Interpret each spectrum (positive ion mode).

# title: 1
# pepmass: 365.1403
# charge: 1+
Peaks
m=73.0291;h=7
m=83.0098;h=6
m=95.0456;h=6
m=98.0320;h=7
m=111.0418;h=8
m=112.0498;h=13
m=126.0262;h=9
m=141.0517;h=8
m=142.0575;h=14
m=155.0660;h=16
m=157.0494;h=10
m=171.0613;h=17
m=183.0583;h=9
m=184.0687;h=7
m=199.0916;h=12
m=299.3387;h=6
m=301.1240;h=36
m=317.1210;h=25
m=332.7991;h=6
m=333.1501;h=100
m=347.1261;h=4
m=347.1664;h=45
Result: Precursor loses CH2O2 + H2O to 301.1240. RT = 6.9 min

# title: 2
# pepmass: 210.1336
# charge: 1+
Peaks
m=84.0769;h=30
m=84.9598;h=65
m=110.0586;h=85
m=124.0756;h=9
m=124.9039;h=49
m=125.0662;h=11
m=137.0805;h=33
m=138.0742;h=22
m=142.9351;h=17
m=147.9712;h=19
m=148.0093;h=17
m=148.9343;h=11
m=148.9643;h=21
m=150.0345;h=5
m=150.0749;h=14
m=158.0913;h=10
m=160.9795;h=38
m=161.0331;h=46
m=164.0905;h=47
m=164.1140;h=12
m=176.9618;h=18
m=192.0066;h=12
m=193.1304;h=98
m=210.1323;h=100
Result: Tentatively minoxidil, N=c1nc(N2CCCCC2)cc(N)n1O (C9H15N5O, [M+H]+). Much of the strong signal is not assigned to this ion. RT = 7.4 min

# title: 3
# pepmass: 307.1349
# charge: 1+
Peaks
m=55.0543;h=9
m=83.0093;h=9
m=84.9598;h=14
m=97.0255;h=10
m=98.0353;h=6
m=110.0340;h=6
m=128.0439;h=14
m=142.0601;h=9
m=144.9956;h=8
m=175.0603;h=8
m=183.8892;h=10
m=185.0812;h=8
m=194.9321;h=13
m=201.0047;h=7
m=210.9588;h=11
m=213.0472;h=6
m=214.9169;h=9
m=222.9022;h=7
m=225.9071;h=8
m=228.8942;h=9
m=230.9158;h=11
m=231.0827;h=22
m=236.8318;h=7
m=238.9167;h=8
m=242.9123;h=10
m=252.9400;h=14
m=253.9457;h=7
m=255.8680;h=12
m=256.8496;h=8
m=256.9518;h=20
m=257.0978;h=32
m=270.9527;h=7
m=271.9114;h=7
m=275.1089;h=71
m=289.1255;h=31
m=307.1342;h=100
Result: Precursor loses H2O to 289.1255, CH4O to 275.1089. RT = 5.9 min

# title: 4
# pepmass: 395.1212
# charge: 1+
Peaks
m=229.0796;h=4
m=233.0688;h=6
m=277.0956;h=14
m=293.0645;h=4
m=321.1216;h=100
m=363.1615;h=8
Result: Precursor loses C2H2O3 to 321.1216. Ranked ion formulas (unconfirmed): C19H18F3N2O4+ (score 0.37, explains 75%). RT = 7.3 min

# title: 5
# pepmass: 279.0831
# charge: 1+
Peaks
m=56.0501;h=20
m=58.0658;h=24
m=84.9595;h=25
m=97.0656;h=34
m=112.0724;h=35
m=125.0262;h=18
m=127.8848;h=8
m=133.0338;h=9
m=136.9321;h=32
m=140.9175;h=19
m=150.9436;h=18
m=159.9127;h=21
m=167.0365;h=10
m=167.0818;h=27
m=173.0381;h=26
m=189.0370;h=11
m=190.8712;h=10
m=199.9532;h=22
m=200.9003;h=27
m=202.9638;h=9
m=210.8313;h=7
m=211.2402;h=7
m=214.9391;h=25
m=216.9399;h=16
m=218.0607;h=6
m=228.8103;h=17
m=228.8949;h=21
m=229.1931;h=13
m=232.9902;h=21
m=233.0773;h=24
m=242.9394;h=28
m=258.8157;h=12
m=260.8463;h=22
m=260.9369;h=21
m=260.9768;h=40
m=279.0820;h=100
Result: Precursor loses CH2O2 to 233.0773. RT = 6.7 min

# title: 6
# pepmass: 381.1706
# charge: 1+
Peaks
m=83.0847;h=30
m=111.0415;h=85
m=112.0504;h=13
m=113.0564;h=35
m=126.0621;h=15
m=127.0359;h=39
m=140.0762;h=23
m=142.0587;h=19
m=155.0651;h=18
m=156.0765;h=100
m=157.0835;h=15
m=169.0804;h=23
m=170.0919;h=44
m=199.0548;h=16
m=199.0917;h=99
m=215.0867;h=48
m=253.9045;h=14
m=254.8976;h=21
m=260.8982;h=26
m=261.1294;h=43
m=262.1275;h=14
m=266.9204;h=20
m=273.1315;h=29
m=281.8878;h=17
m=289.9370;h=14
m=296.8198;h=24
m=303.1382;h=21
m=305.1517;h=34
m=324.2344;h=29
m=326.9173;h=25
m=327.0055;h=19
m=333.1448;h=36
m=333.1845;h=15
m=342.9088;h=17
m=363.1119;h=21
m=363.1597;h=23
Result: Precursor loses H2O to 363.1597. RT = 6.6 min

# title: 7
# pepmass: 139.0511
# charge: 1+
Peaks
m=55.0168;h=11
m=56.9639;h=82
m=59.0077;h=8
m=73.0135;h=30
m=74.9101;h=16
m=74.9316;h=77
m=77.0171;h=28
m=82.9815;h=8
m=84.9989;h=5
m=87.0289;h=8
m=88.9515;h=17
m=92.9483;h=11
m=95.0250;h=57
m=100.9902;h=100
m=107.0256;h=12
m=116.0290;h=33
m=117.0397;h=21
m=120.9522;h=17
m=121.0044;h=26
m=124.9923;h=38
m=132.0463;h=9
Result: Precursor loses CH4O to 107.0256. RT = 5.6 min

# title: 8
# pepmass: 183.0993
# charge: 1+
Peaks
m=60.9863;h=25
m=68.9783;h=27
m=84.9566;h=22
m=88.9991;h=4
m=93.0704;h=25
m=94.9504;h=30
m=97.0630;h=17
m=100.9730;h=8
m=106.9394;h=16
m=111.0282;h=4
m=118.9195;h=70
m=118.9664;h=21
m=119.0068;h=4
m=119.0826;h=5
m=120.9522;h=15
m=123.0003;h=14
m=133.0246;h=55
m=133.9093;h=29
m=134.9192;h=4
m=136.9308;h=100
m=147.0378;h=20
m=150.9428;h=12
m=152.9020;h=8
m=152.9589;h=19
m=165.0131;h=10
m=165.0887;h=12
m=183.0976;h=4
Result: Precursor loses H2O to 165.0887. RT = 6.0 min

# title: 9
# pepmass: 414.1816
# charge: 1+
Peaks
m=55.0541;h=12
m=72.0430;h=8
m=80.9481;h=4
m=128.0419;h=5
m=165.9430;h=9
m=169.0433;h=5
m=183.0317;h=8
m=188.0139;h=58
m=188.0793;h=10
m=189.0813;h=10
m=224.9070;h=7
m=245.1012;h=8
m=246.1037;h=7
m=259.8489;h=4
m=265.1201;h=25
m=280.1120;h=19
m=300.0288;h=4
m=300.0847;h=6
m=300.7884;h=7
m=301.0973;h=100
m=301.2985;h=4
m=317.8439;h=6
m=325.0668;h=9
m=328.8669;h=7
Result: Unknown. RT = 6.2 min

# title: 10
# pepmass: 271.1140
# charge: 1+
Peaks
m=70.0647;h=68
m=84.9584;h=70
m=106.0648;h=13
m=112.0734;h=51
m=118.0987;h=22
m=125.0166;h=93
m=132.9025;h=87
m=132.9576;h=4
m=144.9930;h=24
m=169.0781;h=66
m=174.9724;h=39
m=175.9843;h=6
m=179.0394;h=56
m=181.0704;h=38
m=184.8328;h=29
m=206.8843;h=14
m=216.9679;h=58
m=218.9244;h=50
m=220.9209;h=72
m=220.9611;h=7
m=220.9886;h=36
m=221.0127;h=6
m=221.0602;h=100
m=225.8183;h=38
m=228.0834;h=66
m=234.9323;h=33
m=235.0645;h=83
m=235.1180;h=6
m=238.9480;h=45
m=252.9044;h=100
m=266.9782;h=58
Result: Unassigned. RT = 7.2 min

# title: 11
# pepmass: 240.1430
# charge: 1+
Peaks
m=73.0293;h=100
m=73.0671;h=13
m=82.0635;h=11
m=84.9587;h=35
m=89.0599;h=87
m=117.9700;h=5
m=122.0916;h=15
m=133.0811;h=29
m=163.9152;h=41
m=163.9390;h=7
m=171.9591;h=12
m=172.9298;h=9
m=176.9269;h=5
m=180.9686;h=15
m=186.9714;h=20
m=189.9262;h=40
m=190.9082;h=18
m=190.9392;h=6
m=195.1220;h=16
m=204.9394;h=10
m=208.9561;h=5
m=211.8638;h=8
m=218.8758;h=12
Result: Ion formula probably C9H22NO6+. This ion alone may not settle the call. Much of the strong signal is not assigned to this ion. RT = 5.8 min

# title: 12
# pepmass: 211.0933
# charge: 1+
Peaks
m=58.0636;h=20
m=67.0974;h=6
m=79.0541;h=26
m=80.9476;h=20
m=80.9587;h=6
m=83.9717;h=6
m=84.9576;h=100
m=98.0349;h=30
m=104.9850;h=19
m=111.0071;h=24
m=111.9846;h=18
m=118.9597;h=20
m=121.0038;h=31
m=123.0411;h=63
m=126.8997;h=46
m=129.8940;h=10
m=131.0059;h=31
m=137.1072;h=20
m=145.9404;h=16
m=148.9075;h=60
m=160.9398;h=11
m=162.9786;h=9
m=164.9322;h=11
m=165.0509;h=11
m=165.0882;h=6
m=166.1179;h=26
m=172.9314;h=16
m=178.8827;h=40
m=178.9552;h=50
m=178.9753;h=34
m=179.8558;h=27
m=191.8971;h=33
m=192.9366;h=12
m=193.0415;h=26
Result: Precursor loses C2H6O to 165.0509. RT = 6.5 min

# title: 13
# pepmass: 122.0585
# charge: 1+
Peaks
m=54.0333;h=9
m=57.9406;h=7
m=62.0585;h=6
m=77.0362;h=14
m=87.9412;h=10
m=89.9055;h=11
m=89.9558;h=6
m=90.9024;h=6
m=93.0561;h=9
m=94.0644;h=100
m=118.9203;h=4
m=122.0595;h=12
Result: Precursor loses CO to 94.0644, CH3NO to 77.0362. RT = 5.9 min

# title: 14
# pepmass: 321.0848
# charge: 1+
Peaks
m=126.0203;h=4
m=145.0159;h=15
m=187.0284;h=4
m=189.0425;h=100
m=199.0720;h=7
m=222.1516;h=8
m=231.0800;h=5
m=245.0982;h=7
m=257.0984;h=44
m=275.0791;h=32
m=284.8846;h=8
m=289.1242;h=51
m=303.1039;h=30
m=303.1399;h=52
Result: Precursor loses CH2O2 to 275.0791, C5H8O4 to 189.0425. RT = 6.0 min

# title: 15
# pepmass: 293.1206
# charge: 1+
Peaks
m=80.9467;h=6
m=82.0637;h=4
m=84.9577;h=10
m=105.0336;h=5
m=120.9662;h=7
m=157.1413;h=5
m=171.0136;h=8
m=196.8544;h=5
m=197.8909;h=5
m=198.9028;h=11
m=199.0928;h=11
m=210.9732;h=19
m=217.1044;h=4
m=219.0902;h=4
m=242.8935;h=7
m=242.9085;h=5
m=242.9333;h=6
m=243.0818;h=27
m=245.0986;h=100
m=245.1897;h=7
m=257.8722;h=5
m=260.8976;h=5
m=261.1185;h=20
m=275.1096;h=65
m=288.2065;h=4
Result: Precursor loses H2O to 275.1096. Ranked ion formulas (unconfirmed): C16H21O3S+ (score 0.20, explains 36%). RT = 5.8 min

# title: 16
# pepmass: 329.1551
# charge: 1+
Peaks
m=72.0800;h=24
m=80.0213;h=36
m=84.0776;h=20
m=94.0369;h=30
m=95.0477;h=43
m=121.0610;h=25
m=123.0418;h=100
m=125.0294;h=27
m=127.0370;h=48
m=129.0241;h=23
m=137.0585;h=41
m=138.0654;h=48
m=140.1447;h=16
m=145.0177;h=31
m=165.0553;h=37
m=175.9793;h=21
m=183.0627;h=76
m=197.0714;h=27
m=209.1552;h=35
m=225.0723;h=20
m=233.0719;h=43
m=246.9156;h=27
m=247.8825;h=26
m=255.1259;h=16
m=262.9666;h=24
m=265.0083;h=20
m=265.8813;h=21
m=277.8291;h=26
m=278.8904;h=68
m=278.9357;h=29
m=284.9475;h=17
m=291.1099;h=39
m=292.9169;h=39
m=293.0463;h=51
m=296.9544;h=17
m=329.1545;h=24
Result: No confident match or formula. RT = 6.7 min

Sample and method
Organism or sample type: Mus musculus
Mass spectrometer: 6545 Q-TOF LC/MS
Preparation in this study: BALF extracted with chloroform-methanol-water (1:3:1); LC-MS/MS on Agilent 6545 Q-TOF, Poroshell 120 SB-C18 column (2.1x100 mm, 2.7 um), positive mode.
Run details: material: bronchoalveolar lavage fluid; treatment: LPS ARDS plus IL10 engineered EVs; extract: chloroform-methanol-water (1:3:1); latitude and longitude as deposited: 40.00 N, 83.02 W; health: ARDS model
Project: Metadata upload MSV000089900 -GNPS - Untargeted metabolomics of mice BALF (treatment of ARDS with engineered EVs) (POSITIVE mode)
Keywords: BALF, Mouse, ARDS, Extracellular vesicles
